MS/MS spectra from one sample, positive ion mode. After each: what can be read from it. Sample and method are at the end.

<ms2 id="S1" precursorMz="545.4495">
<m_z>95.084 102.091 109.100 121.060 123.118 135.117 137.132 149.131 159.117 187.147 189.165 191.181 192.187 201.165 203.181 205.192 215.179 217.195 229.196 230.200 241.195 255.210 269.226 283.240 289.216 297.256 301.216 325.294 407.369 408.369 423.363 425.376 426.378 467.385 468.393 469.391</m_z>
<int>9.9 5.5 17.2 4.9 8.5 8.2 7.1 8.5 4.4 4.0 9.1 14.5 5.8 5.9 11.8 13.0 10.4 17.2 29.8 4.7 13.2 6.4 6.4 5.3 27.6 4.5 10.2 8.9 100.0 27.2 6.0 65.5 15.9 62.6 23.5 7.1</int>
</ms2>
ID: Small ions: 135.117 C10H15+, 123.118 C9H15+. No formula scored well. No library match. Observed at 885 s.

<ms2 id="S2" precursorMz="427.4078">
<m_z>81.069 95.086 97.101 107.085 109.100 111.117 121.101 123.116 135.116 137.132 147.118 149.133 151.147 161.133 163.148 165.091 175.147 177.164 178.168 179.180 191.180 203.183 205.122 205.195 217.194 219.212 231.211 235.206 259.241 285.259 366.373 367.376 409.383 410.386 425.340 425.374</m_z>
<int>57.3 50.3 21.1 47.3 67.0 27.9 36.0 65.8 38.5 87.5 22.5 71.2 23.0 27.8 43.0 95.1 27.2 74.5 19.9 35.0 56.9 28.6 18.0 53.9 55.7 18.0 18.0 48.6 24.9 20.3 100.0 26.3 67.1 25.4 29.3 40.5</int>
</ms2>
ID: Small ions: 163.148 C12H19+, 149.133 C11H17+, 111.117 C8H15+. No formula scored well. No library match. Observed at 887 s.

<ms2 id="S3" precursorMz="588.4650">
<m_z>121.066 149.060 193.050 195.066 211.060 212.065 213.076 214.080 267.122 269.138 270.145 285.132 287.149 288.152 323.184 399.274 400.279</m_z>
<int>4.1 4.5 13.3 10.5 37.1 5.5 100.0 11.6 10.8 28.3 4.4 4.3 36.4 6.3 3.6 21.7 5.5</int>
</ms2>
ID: Ion formula probably C36H62NO5+. This scan alone may not settle the call. Observed at 887 s.

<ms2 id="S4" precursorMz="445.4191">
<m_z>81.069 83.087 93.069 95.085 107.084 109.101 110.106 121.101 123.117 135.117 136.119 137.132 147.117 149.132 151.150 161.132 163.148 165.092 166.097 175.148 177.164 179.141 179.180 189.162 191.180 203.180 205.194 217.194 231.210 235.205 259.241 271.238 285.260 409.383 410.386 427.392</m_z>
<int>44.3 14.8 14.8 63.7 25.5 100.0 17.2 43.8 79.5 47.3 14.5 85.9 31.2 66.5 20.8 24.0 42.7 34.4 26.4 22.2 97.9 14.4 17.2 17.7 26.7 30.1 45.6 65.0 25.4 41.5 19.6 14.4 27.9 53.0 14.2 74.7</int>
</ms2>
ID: Small ions: 163.148 C12H19+, 83.087 C6H11+. Formula candidates: C29H53N2O+ (score 0.26, explains 85%). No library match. Observed at 890 s.

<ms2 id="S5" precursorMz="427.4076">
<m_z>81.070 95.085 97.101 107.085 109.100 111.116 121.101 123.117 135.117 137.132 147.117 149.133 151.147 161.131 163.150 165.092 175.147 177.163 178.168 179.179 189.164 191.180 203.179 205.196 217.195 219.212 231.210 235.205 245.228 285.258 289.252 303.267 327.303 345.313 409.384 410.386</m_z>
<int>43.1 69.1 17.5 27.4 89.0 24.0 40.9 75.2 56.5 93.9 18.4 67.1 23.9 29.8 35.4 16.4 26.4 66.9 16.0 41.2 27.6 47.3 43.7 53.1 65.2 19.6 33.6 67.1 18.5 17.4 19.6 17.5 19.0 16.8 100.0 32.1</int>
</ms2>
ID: Small ions: 163.150 C12H19+, 135.117 C10H15+, 111.116 C8H15+. No formula scored well. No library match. Observed at 890 s.

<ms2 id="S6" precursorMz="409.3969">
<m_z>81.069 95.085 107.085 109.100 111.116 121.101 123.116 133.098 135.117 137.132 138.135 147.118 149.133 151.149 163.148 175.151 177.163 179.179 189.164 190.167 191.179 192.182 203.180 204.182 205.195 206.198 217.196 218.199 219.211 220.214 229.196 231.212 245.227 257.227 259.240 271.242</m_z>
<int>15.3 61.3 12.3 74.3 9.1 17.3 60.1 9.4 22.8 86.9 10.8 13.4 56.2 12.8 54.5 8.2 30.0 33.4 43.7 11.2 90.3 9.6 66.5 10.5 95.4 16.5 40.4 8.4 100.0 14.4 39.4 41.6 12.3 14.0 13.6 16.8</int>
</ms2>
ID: Small ions: 163.148 C12H19+, 151.149 C11H19+, 149.133 C11H17+. No formula scored well. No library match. Observed at 891 s.

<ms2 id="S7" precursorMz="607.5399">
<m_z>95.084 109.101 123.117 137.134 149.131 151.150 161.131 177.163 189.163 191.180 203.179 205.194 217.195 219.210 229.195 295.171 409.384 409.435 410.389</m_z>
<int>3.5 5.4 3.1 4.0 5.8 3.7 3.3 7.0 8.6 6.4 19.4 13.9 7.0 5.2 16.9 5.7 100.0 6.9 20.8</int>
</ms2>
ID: Formula candidates: C42H71O2+ (score 0.30, explains 96%). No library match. Observed at 892 s.

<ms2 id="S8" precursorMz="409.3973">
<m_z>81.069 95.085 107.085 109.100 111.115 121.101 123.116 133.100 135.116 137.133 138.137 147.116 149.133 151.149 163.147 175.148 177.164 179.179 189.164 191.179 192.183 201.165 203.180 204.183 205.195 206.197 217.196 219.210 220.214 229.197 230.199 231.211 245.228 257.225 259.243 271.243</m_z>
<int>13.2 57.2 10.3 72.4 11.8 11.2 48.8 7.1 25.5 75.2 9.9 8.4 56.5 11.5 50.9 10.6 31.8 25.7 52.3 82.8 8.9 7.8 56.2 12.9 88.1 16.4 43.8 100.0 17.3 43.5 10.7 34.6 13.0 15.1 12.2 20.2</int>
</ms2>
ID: Small ions: 151.149 C11H19+, 111.115 C8H15+. No formula scored well. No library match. Observed at 892 s.

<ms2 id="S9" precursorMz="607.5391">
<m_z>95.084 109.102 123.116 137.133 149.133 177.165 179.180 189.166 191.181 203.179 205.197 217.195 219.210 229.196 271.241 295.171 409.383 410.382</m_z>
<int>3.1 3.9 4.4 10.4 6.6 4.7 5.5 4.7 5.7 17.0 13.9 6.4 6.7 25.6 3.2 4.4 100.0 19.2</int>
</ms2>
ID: Small ions: 149.133 C11H17+, 137.133 C10H17+. Formula candidates: C37H71N2O4+ (score 0.28, explains 96%). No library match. Observed at 893 s.

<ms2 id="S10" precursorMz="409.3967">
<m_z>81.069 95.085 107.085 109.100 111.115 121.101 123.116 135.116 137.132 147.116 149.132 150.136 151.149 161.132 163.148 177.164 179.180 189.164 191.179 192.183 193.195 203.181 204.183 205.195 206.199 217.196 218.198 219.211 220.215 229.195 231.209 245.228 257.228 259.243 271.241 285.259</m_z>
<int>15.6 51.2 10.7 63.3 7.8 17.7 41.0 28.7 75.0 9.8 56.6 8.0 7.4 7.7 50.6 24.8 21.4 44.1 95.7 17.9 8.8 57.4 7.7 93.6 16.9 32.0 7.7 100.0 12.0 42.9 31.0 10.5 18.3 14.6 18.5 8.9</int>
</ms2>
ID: Small ions: 151.149 C11H19+, 111.115 C8H15+. No formula scored well. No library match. Observed at 894 s.

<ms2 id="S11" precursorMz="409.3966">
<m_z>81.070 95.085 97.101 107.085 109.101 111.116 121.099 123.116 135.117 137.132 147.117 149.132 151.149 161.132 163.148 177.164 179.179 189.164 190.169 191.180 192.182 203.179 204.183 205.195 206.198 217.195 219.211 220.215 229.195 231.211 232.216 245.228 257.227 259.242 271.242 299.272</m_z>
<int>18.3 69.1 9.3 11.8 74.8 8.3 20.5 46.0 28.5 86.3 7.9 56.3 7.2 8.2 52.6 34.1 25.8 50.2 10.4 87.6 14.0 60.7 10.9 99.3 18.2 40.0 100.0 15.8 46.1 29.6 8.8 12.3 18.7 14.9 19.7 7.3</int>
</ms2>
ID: Small ions: 135.117 C10H15+, 111.116 C8H15+, 97.101 C7H13+. No formula scored well. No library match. Observed at 895 s.

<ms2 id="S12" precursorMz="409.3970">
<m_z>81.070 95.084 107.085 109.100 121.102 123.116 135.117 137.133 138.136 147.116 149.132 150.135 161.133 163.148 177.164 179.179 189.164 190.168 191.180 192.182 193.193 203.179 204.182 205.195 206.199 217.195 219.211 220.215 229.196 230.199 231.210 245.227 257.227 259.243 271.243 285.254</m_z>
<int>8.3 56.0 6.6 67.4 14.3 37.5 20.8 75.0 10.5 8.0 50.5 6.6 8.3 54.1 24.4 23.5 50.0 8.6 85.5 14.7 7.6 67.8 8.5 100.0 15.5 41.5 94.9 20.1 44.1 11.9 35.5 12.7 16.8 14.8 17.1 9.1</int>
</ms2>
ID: Small ions: 135.117 C10H15+. No formula scored well. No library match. Observed at 895 s.

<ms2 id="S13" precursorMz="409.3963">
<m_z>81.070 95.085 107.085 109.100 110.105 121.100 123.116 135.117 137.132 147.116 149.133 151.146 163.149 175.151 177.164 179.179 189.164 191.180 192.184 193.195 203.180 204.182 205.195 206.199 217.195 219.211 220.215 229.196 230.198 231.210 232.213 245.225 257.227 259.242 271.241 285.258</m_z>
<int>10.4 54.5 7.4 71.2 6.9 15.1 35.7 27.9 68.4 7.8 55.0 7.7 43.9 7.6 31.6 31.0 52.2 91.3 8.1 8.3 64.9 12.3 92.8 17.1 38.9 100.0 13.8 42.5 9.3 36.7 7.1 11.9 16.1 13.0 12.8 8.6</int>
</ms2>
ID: Small ions: 163.149 C12H19+, 149.133 C11H17+, 135.117 C10H15+. No formula scored well. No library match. Observed at 898 s.

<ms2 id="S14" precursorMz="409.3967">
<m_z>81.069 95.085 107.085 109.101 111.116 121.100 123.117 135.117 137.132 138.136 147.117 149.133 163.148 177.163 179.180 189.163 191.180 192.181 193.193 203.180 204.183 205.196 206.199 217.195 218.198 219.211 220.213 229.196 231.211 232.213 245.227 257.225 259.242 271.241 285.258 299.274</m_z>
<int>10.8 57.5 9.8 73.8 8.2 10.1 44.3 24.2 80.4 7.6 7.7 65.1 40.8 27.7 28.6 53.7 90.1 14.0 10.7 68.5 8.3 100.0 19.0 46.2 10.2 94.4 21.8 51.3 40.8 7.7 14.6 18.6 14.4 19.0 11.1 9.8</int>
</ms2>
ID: Small ions: 149.133 C11H17+, 135.117 C10H15+, 111.116 C8H15+. No formula scored well. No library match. Observed at 898 s.

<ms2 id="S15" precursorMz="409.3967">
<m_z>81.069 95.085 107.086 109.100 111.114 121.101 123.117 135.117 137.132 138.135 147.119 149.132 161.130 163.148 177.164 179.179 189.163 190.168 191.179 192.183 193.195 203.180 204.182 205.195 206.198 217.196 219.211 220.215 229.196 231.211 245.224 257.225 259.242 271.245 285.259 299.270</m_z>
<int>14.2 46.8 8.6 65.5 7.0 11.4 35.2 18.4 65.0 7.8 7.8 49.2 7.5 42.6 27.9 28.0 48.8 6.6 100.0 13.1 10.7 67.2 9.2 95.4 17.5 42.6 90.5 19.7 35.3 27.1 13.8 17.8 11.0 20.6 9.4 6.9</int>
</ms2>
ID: Small ions: 163.148 C12H19+, 107.086 C8H11+. No formula scored well. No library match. Observed at 899 s.

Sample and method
Source given for the study: eudicotyledons
Instrument: Maxis II q-TOF
Preparation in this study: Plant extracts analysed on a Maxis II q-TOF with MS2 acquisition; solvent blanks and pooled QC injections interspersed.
Project: Various plant parts
MassIVE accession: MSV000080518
